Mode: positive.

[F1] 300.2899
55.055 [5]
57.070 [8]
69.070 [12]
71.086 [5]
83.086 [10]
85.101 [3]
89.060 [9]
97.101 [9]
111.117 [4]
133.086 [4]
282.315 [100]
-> The ion is C18H38NO2+. Much of the strong signal is not assigned to this ion. Retention 284 s.

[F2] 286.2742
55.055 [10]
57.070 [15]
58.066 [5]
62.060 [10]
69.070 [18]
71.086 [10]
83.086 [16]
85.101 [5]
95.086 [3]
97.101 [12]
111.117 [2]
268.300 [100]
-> Likely formula C17H35NO2 ([M+H]+, ion C17H36NO2+). Much of the strong signal is not assigned to this ion. Retention 285 s.

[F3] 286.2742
55.055 [13] [C4H7+]
57.070 [15] [C4H9+]
58.066 [3]
62.060 [23] [C2H8NO+]
69.070 [20] [C5H9+]
71.086 [9] [C5H11+]
83.086 [16] [C6H11+]
85.101 [4]
95.085 [7] [C7H11+]
97.101 [20] [C7H13+]
111.117 [4] [C8H15+]
121.101 [3]
268.300 [100]
273.124 [3]
-> Likely formula C17H35NO2 ([M+H]+, ion C17H36NO2+). Class: Organonitrogen compounds. Retention 287 s.

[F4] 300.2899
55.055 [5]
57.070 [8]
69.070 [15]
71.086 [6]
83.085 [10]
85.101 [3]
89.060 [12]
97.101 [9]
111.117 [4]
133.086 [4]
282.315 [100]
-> The ion is C18H38NO2+. Much of the strong signal is not assigned to this ion. Retention 291 s.

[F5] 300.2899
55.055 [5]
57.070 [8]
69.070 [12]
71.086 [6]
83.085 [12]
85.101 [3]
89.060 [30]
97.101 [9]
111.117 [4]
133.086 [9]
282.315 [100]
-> The ion is C18H38NO2+. Much of the strong signal is not assigned to this ion. Retention 293 s.

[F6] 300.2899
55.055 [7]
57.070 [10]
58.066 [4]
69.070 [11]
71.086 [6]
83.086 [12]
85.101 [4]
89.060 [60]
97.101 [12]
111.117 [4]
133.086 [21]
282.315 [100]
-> The ion is C18H38NO2+. Much of the strong signal is not assigned to this ion. Retention 294 s.

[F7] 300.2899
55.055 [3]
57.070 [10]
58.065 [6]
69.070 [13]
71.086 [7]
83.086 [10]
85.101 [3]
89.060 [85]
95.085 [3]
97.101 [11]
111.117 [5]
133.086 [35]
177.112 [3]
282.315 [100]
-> The ion is C18H38NO2+. Much of the strong signal is not assigned to this ion. Retention 295 s.

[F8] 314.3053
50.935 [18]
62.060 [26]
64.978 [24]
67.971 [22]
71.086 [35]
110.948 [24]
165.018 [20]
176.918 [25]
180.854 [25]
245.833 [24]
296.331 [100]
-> Tentative composition C19H40NO2+. Retention 299 s.

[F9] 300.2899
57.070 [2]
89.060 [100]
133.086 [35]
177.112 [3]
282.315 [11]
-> The ion is C18H38NO2+. A better scan would help confirm this. Retention 303 s.

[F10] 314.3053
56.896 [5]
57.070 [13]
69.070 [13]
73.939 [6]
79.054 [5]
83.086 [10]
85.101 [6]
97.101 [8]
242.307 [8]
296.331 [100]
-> The ion is C19H40NO2+. Much of the strong signal is not assigned to this ion. Retention 305 s.

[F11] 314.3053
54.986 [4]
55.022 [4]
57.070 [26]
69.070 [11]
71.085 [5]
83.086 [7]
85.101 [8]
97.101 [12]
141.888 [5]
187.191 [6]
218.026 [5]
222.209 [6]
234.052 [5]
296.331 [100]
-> Tentative composition C19H40NO2+. A better scan would help confirm this. Much of the strong signal is not assigned to this ion. Retention 306 s.

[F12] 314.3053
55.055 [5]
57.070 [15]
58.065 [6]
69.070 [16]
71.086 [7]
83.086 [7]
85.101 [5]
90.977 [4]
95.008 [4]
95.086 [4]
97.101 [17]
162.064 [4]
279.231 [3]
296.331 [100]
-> The ion is C19H40NO2+. Much of the strong signal is not assigned to this ion. Retention 307 s.

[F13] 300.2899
57.070 [5] [C4H9+]
62.060 [15] [C2H8NO+]
71.086 [6] [C5H11+]
89.060 [100]
133.086 [34]
177.112 [6]
282.315 [8]
-> Likely formula C18H37NO2 ([M+H]+, ion C18H38NO2+). Retention 308 s.
Ranked candidates for C18H37NO2 [M+H]+: 25% Palmitoylethanolamide, CCCCCCCCCCCCCCCC(=O)NCCO | 75% none of these

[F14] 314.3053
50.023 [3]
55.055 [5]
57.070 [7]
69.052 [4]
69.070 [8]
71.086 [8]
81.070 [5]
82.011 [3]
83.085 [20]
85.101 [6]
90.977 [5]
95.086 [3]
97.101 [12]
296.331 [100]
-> The ion is C19H40NO2+. Much of the strong signal is not assigned to this ion. Retention 308 s.

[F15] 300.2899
57.070 [3]
62.060 [18] [C2H8NO+]
69.070 [2]
71.086 [7] [C5H11+]
89.060 [100]
97.101 [2]
133.086 [28]
177.112 [2]
282.315 [2]
-> Likely formula C18H37NO2 ([M+H]+, ion C18H38NO2+). Retention 309 s.
Ranked candidates for C18H37NO2 [M+H]+: 25% Palmitoylethanolamide, CCCCCCCCCCCCCCCC(=O)NCCO | 75% none of these

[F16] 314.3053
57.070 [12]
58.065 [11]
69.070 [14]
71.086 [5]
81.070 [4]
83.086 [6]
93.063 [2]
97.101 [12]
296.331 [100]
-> The ion is C19H40NO2+. Much of the strong signal is not assigned to this ion. Retention 309 s.

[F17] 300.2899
57.070 [7] [C4H9+]
62.060 [24] [C2H8NO+]
69.070 [2]
71.086 [3]
81.070 [2]
83.085 [2]
89.060 [100]
133.086 [33]
177.112 [3]
282.315 [3]
-> Likely formula C18H37NO2 ([M+H]+, ion C18H38NO2+). Retention 309 s.
Ranked candidates for C18H37NO2 [M+H]+: 25% Palmitoylethanolamide, CCCCCCCCCCCCCCCC(=O)NCCO | 75% none of these

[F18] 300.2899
57.070 [6] [C4H9+]
62.060 [35] [C2H8NO+]
71.086 [8] [C5H11+]
81.070 [2]
83.085 [2]
85.101 [2]
89.060 [100]
133.086 [35]
177.112 [3]
-> Likely formula C18H37NO2 ([M+H]+, ion C18H38NO2+). Retention 310 s.
Ranked candidates for C18H37NO2 [M+H]+: 25% Palmitoylethanolamide, CCCCCCCCCCCCCCCC(=O)NCCO | 75% none of these

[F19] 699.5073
50.031 [5]
53.043 [5]
81.949 [6]
99.967 [7]
102.105 [7]
118.923 [7]
130.077 [6]
169.129 [6]
226.952 [23]
242.282 [7]
261.115 [8]
538.600 [7]
558.488 [100] [C36H64NO3+]
671.218 [7]
-> Probably PE-Cer 36:4;O3, C38H71N2O7P, as [M+H]+. A better scan would help confirm this. Retention 448 s.

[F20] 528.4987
89.060 [22]
93.037 [5]
133.086 [8]
205.845 [5]
242.247 [12] [C15H32NO+]
319.240 [5]
492.478 [12] [C32H62NO2+]
510.488 [100] [C32H64NO3+]
528.497 [33] [C32H66NO4+ (precursor)]
-> Likely formula C32H65NO4 ([M+H]+, ion C32H66NO4+). Retention 456 s.

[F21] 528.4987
57.070 [3]
60.045 [2]
89.060 [2]
177.112 [3]
224.237 [3]
242.248 [12] [C15H32NO+]
268.263 [2]
269.084 [2]
284.258 [3]
306.970 [2]
492.477 [18] [C32H62NO2+]
510.488 [100] [C32H64NO3+]
510.527 [3]
528.498 [24] [C32H66NO4+ (precursor)]
-> Likely formula C32H65NO4 ([M+H]+, ion C32H66NO4+). Retention 458 s.

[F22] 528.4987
89.060 [2]
224.238 [2]
242.248 [5] [C15H32NO+]
256.263 [6] [C16H34NO+]
274.274 [2]
286.274 [2]
492.478 [19] [C32H62NO2+]
510.488 [100] [C32H64NO3+]
528.498 [26] [C32H66NO4+ (precursor)]
-> Probably Cer 32:0;O3, C32H65NO4, as [M+H]+. Retention 461 s.

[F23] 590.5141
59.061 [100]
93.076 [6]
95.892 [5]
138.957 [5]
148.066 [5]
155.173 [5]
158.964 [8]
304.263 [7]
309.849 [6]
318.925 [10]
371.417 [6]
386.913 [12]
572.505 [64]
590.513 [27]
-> Tentative composition C37H68NO4+. A better scan would help confirm this. Much of the strong signal is not assigned to this ion. Retention 466 s.

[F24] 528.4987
60.045 [4]
89.060 [3]
238.253 [4]
256.263 [17] [C16H34NO+]
272.258 [3]
492.477 [16] [C32H62NO2+]
510.488 [100] [C32H64NO3+]
528.498 [21] [C32H66NO4+ (precursor)]
-> A weak lead: Cer 32:0;O3, C32H65NO4, [M+H]+. Retention 468 s.

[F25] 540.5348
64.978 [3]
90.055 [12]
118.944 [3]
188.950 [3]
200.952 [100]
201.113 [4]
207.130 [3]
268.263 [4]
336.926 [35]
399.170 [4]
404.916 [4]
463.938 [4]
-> Reads as inorganic or metal-containing ion. Retention 481 s.

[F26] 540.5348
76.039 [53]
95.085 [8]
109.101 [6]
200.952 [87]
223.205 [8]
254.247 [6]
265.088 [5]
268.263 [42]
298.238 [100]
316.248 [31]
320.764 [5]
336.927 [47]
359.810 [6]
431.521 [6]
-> Reads as inorganic or metal-containing ion. A better scan would help confirm this. Retention 484 s.

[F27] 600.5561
59.061 [4]
62.060 [3]
278.284 [14] [C19H36N+]
314.305 [3]
372.974 [3]
431.516 [4]
469.809 [3]
476.231 [3]
512.522 [3]
546.524 [3]
549.344 [3]
564.535 [36] [C36H70NO3+]
582.545 [100] [C36H72NO4+]
600.557 [39] [C36H74NO5+ (precursor)]
-> Probably Cer 36:0;O4, C36H73NO5, as [M+H]+. A better scan would help confirm this. Retention 488 s.

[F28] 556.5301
60.045 [3]
252.268 [5] [C17H34N+]
268.263 [4] [C17H34NO+]
270.279 [17] [C17H36NO+]
286.274 [4] [C17H36NO2+]
288.289 [5] [C17H38NO2+]
520.509 [13] [C34H66NO2+]
538.519 [100] [C34H68NO3+]
556.530 [34] [C34H70NO4+ (precursor)]
-> Likely formula C34H69NO4 ([M+H]+, ion C34H70NO4+). Retention 489 s.

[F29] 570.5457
60.045 [10] [C2H6NO+]
98.877 [6]
106.050 [33] [C3H8NO3+]
157.104 [7]
224.280 [6]
237.221 [11] [C16H29O+]
266.285 [6] [C18H36N+]
284.295 [28] [C18H38NO+]
324.254 [6]
342.263 [41]
552.534 [100] [C35H70NO3+]
570.545 [53] [C35H72NO4+ (precursor)]
-> Probably Cer 35:0;O3, C35H71NO4, as [M+H]+. Retention 489 s.

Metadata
Study organism: Bacteroidetes
Instrument: Q Exactive
Preparation in this study: Q Exactive LC-MS/MS of sphingolipid standards and a Bacteroides extract at stepped collision energies of 10 to 50.
Method: MS/MS collision energy 20
Genotype: wild type
Title: Analysis of sphingolipids produced by commensal Bacteroides
MassIVE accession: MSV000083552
